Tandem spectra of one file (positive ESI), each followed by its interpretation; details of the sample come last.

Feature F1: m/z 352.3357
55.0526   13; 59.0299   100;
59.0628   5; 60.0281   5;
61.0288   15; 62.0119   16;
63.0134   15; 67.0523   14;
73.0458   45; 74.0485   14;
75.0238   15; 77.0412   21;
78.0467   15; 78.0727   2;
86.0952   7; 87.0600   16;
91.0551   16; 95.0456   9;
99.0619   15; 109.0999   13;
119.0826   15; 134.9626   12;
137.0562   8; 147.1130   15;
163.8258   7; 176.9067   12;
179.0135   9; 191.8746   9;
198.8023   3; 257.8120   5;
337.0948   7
By mass alone: 109.0999 C8H13+, 86.0952 C5H12N+, 61.0288 C2H5O2+. RT 23.6 min.

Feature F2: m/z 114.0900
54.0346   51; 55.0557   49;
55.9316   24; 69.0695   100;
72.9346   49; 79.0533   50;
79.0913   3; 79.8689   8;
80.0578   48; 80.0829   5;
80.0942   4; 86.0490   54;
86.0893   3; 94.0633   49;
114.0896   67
Tentative composition C6H12NO+. RT 23.5 min.

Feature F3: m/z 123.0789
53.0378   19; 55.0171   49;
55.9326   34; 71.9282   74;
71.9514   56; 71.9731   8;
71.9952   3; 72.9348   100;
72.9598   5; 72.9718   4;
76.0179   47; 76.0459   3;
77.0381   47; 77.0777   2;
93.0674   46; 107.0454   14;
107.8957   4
Tentative composition C8H11O+. This scan alone may not settle the call. Much of the strong signal is not assigned to this ion. RT 23.7 min.

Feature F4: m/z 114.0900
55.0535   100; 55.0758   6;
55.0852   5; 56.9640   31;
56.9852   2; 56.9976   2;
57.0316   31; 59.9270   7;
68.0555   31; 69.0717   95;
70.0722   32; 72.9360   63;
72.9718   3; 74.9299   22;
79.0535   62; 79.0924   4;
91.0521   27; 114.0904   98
The ion is C6H12NO+. This scan alone may not settle the call. Much of the strong signal is not assigned to this ion. RT 23.5 min.

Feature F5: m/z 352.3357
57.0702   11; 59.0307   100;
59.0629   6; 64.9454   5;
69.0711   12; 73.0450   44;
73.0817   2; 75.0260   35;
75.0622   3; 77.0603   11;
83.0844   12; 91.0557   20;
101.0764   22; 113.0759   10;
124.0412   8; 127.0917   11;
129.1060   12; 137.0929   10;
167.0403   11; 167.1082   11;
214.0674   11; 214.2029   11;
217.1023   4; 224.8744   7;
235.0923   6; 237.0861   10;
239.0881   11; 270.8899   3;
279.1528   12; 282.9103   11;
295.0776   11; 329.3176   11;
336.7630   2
By mass alone: 83.0844 C6H11+, 57.0702 C4H9+. RT 23.6 min.

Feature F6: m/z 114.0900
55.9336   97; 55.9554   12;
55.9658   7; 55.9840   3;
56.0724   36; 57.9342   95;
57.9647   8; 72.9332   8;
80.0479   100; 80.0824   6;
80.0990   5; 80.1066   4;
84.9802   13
Tentative composition C6H12NO+. This scan alone may not settle the call. Much of the strong signal is not assigned to this ion. RT 23.5 min.

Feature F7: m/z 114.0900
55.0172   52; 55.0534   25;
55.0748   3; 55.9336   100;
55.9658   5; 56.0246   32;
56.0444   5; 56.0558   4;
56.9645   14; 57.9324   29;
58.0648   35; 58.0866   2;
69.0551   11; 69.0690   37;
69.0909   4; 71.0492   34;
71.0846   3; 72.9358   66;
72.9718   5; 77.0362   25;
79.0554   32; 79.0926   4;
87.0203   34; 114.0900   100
The ion is C6H12NO+. This scan alone may not settle the call. RT 23.7 min.

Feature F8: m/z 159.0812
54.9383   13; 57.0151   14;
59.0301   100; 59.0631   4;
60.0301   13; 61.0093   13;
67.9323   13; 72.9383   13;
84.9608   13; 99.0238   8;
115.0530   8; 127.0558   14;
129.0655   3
Neutral losses: CH4O to 127.0558. By mass alone: 115.0530 C9H7+. RT 23.4 min.

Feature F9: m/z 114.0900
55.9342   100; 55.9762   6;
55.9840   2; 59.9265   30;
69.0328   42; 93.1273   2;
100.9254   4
Tentative composition C6H12NO+. This scan alone may not settle the call. Much of the strong signal is not assigned to this ion. RT 23.5 min.

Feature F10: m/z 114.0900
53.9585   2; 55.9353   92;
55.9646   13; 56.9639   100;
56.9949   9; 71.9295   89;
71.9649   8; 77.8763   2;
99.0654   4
Reads as inorganic or metal-containing ion. RT 23.4 min.

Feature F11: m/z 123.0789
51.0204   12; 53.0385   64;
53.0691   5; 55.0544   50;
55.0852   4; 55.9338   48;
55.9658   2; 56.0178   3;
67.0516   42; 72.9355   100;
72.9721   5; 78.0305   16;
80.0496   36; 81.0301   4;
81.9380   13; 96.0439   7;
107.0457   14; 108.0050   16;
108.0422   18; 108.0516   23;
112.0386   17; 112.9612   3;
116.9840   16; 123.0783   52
Tentative composition C8H11O+. This scan alone may not settle the call. Much of the strong signal is not assigned to this ion. RT 23.6 min.

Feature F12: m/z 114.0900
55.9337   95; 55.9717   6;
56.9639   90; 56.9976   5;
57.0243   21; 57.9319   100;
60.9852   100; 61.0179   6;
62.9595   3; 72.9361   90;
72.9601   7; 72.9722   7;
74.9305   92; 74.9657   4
Reads as inorganic or metal-containing ion. RT 23.6 min.

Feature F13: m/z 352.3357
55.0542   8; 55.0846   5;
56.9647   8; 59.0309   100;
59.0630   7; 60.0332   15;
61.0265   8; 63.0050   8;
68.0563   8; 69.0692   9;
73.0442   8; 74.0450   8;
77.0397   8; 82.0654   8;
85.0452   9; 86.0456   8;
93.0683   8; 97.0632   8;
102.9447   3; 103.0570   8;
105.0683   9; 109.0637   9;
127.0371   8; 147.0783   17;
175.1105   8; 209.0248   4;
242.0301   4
By mass alone: 105.0683 C8H9+, 82.0654 C5H8N+, 69.0692 C5H9+, 55.0542 C4H7+. RT 23.6 min.

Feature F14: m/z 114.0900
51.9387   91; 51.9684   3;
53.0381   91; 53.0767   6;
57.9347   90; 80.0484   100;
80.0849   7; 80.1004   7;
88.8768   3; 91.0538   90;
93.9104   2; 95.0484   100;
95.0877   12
Tentative composition C6H12NO+. Much of the strong signal is not assigned to this ion. RT 23.7 min.

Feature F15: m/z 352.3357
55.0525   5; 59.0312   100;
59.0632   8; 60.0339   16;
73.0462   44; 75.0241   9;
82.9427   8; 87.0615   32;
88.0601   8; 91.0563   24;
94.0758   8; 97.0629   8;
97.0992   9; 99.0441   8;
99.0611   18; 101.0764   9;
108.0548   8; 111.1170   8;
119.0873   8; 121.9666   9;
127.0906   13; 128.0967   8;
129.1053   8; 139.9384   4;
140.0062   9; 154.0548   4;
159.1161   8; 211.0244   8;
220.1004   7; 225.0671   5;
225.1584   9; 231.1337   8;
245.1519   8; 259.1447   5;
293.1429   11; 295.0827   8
By mass alone: 99.0441 C5H7O2+. RT 23.6 min.

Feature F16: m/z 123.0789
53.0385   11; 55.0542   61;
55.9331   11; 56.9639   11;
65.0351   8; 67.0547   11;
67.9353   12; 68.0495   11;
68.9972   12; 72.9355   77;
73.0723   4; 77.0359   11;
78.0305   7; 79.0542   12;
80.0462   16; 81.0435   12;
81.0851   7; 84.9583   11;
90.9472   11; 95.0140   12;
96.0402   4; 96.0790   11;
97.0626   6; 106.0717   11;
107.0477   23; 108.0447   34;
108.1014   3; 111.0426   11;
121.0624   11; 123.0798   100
Tentative composition C8H11O+. Much of the strong signal is not assigned to this ion. RT 23.7 min.

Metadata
MS platform: 6520 Quadrupole Time-of-Flight LC/MS
Run type: blank
Dataset: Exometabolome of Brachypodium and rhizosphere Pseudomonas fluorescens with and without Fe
